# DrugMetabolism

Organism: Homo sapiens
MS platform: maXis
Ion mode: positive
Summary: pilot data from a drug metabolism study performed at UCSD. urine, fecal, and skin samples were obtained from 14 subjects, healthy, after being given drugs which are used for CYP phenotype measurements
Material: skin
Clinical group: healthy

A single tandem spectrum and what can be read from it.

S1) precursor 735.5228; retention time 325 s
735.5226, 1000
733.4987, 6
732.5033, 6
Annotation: Best ion formula, uncertain: C37H76NaO12+. Another ion of the same compound would help confirm this.
